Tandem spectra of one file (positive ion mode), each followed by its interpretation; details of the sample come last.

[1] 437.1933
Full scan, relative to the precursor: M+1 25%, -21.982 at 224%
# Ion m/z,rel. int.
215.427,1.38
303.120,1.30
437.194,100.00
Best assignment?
Ion formula probably C24H30NaO6+. A better scan would help confirm this. RT = 82 s

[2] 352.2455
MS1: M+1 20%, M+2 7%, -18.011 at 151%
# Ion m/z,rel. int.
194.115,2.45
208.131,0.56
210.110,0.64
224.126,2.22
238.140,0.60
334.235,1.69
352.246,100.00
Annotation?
Ion formula probably C18H35NNaO4+. This ion alone may not settle the call. RT = 84 s.
Annotated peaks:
  194.115 = C9H17NNaO2+
  208.131 = C10H19NNaO2+
  210.110 = C9H17NNaO3+
  224.126 = C10H19NNaO3+
  334.235 = C18H33NNaO3+ loss of H2O
  352.246 = precursor

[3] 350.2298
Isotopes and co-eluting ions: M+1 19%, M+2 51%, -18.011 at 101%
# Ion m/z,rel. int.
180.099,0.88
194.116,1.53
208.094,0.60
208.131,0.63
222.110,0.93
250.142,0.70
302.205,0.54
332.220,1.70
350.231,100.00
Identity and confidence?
Ion formula probably C18H33NNaO4+. A better scan would help confirm this. RT = 84 s.
Annotated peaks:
  180.099 = C8H15NNaO2+
  194.116 = C9H17NNaO2+
  208.131 = C10H19NNaO2+
  222.110 = C10H17NNaO3+
  250.142 = C12H21NNaO3+
  332.220 = C18H31NNaO3+ loss of H2O
  350.231 = precursor

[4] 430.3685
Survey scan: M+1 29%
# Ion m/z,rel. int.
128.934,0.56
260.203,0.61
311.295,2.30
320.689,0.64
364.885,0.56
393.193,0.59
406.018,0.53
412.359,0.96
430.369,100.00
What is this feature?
Ion formula C28H48NO2+; adduct and structure open. A better scan would help confirm this. RT = 72 s.
Annotated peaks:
  260.203 = C17H26NO+
  311.295 = C20H39O2+
  412.359 = C28H46NO+ loss of H2O
  430.369 = precursor

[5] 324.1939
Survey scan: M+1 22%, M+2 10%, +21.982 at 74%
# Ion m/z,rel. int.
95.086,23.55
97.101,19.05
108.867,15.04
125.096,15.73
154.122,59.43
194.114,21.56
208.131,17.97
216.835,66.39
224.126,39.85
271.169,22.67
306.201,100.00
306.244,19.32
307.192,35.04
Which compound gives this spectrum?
Fragments with one fitting formula: 125.096 C8H13O+, 97.101 C7H13+, 95.086 C7H11+. RT = 80 s

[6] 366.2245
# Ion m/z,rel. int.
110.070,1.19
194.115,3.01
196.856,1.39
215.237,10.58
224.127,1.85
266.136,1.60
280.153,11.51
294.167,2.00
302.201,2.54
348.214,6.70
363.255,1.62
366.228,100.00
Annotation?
Ion C18H33NNaO5+, likely [M+Na]+ of C18H33NO5; structure open. A better scan would help confirm this. The spectrum may be mixed. RT = 77 s.
Annotated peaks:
  194.115 = C9H17NNaO2+
  215.237 = C14H31O+
  224.127 = C10H19NNaO3+
  266.136 = C12H21NNaO4+
  280.153 = C13H23NNaO4+ loss of C5H10O
  366.228 = precursor

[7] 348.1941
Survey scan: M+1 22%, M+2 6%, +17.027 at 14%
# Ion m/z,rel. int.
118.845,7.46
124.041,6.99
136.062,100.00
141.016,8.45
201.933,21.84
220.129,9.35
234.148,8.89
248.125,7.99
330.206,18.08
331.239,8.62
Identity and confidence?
Ion formula C18H31KNO3+; adduct and structure open. This ion alone may not settle the call. RT = 74 s

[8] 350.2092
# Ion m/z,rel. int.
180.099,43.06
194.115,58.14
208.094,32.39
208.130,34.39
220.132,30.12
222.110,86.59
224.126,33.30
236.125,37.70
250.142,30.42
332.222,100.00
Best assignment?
Ion formula probably C18H33KNO3+. This ion alone may not settle the call. The spectrum may be mixed. RT = 85 s

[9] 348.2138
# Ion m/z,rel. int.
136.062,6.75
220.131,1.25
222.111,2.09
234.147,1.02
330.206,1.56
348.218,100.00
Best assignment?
Ion formula probably C18H31NNaO4+. This ion alone may not settle the call. The spectrum may be mixed. RT = 79 s.
Annotated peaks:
  136.062 = C4H10NO4+
  220.131 = C11H19NNaO2+
  222.111 = C10H17NNaO3+
  234.147 = C12H21NNaO2+
  330.206 = C18H29NNaO3+ loss of H2O
  348.218 = precursor

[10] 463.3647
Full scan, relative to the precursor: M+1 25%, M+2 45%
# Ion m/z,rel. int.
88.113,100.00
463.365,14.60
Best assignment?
Fragments with one fitting formula: 88.113 C5H14N+. Ranked ion formulas (unconfirmed): C26H47N4O3+ 0.48. RT = 89 s

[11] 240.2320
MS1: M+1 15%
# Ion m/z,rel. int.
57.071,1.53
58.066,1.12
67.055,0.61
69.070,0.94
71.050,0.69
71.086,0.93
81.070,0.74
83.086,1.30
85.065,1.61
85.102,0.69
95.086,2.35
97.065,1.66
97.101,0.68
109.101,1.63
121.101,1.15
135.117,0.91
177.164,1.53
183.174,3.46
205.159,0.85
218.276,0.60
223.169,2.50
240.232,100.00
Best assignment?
Ion formula probably C15H30NO+. RT = 87 s.
Annotated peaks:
  57.071 = C4H9+
  58.066 = C3H8N+
  67.055 = C5H7+
  69.070 = C5H9+
  71.050 = C4H7O+
  71.086 = C5H11+
  81.070 = C6H9+
  83.086 = C6H11+
  85.065 = C5H9O+
  85.102 = C6H13+
  95.086 = C7H11+
  97.065 = C6H9O+
  97.101 = C7H13+
  109.101 = C8H13+
  121.101 = C9H13+
  177.164 = C13H21+ loss of C2H9NO
  183.174 = C12H23O+ loss of C3H7N
  240.232 = precursor

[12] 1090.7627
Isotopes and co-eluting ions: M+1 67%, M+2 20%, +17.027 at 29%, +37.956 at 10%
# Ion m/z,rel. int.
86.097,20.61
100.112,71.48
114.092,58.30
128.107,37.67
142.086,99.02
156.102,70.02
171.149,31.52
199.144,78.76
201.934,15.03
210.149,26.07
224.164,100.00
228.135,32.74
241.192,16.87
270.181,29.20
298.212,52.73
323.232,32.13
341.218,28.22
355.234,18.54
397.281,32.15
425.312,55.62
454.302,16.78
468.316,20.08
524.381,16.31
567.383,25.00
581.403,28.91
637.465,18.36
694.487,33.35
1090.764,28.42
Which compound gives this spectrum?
Ion C55H100N11O11+, likely [M+H]+ of C55H99N11O11; structure open. RT = 74 s.
Annotated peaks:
  86.097 = C5H12N+
  100.112 = C6H14N+
  114.092 = C6H12NO+
  128.107 = C7H14NO+
  142.086 = C7H12NO2+
  156.102 = C8H14NO2+
  171.149 = C9H19N2O+
  199.144 = C10H19N2O2+
  228.135 = C10H18N3O3+
  241.192 = C13H25N2O2+
  298.212 = C13H26N6O2+•
  323.232 = C14H27N8O+
  468.316 = C18H42N7O7+
  1090.764 = precursor
Structure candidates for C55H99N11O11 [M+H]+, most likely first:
  17% CCC1NC(=O)CN(C)C(=O)C(C(C)C)N(C)C(=O)C(CC(C)C)N(C)C(=O)C(CC(C)C)N(C)C(=O)C(C)NC(=O)C(C)NC(=O)C(CC(C)C)N(C)C(=O)C(C(C)C)NC(=O)C(CC(C)C)N(C)C(=O)CN(C)C1=O
  83% not listed

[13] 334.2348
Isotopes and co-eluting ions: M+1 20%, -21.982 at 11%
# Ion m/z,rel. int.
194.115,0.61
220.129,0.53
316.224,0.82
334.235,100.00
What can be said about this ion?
Ion formula probably C18H33NNaO3+. A better scan would help confirm this. RT = 85 s

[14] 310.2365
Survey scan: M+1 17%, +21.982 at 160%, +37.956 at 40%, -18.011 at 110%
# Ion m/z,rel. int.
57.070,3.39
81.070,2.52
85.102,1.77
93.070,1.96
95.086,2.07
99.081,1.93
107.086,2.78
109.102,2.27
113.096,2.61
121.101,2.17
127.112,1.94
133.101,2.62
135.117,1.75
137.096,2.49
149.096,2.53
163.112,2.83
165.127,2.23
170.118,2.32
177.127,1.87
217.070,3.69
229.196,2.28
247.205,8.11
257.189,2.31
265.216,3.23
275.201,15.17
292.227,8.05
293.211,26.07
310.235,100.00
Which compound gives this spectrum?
Neutral losses: NH3 to 293.211, H2O to 292.227, H2O + NH3 to 275.201, CH3NO to 265.216. Fragments with one fitting formula: 170.118 C9H16NO2+, 135.117 C10H15+, 121.101 C9H13+, 113.096 C7H13O+, 109.102 C8H13+, 107.086 C8H11+, 99.081 C6H11O+, 95.086 C7H11+, 93.070 C7H9+, 85.102 C6H13+, 81.070 C6H9+, 57.070 C4H9+. RT = 89 s

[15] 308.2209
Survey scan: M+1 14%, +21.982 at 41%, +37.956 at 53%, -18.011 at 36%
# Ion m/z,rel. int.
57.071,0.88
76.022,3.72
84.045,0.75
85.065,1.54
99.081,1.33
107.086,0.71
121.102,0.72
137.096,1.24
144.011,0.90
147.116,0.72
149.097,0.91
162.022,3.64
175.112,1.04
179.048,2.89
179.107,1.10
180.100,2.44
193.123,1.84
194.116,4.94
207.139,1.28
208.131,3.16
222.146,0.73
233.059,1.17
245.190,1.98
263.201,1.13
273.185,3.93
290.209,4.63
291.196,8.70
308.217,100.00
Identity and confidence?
Neutral losses: NH3 to 291.196, H2O + NH3 to 273.185, CH3NO to 263.201. Fragments with one fitting formula: 149.097 C10H13O+, 121.102 C9H13+, 107.086 C8H11+, 99.081 C6H11O+, 85.065 C5H9O+, 84.045 C4H6NO+, 57.071 C4H9+. RT = 78 s

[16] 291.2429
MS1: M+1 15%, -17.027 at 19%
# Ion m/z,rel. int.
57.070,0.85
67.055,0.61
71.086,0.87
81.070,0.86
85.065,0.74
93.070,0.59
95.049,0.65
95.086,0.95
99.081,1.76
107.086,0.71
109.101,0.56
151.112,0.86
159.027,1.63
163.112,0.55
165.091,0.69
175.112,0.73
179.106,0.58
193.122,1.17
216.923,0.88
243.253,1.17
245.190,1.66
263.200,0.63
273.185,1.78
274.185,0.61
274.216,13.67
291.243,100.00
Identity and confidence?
Neutral losses: NH3 to 274.216. Fragments with one fitting formula: 107.086 C8H11+, 99.081 C6H11O+, 95.086 C7H11+, 85.065 C5H9O+, 81.070 C6H9+, 71.086 C5H11+, 57.070 C4H9+. RT = 89 s

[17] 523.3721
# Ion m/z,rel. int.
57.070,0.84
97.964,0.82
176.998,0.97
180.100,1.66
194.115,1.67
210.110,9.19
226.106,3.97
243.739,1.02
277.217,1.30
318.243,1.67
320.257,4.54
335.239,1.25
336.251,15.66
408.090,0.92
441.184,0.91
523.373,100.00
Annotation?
Fragments with one fitting formula: 57.070 C4H9+. Ranked ion formulas (unconfirmed): C27H52N2NaO6+ 0.11. The spectrum may be mixed. RT = 82 s

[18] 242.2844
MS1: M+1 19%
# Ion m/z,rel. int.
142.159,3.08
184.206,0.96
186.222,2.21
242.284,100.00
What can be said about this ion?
Likely Tetrabutylammonium, CCCC[N+](CCCC)(CCCC)CCCC or a close isomer (C16H36N, [M]+). Class: Organonitrogen compounds. RT = 72 s.
Annotated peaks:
  142.159 = C9H20N+
  184.206 = C12H26N+ loss of C4H10
  186.222 = C12H28N+ loss of C4H8
  242.284 = precursor
Structure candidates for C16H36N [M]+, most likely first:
  48% Tetrabutylammonium, CCCC[N+](CCCC)(CCCC)CCCC
  52% not listed

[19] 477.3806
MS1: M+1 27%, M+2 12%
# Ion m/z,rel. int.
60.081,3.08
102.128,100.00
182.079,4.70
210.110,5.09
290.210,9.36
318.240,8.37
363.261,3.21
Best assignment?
Fragments with one fitting formula: 102.128 C6H16N+. Ranked ion formulas (unconfirmed): C27H49N4O3+ 0.09. RT = 82 s

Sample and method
Species: Mus musculus
Mass spectrometer: Thermo Q Exactive HF-X Orbitrap
Preparation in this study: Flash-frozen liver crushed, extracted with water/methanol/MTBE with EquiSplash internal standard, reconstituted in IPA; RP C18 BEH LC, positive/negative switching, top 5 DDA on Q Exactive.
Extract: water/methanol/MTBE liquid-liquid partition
Material: liver
Strain: C57BL/6J
Method: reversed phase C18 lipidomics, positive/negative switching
Genotype: p53 K316P mutant
Study: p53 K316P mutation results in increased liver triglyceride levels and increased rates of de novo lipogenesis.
